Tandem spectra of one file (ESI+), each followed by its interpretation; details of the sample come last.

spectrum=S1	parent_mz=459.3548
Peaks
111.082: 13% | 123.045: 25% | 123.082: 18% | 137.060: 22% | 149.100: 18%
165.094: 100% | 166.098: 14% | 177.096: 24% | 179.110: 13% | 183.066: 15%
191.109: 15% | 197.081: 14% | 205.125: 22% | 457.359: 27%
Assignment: Low-mass fragments fit 123.082 C8H11O+. No confident formula. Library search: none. Eluted at 8.4 min.

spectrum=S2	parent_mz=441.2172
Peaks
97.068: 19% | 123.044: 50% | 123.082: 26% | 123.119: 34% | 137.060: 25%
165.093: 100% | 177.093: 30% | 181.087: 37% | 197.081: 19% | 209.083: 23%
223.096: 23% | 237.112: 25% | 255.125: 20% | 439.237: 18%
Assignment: Low-mass fragments fit 123.082 C8H11O+. No confident formula. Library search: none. Eluted at 8.6 min.

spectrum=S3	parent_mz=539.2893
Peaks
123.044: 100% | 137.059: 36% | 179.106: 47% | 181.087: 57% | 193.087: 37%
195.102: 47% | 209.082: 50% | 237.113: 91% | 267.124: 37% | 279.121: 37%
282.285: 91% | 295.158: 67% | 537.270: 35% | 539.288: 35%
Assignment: No confident formula. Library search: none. Eluted at 10.0 min.

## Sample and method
Sample origin: Homo sapiens
MS platform: maXis
Preparation in this study: Dry fecal swabs extracted with 90% ethanol, resuspended in 50% methanol; internal standards sulfonamides; C18 reverse-phase UHPLC, Bruker maXis Impact HD, positive ESI.
Method: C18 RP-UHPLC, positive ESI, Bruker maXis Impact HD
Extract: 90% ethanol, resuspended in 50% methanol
Material: feces (swab extract)
Dataset: feeding study
Tags: human, fecal, swab wash test
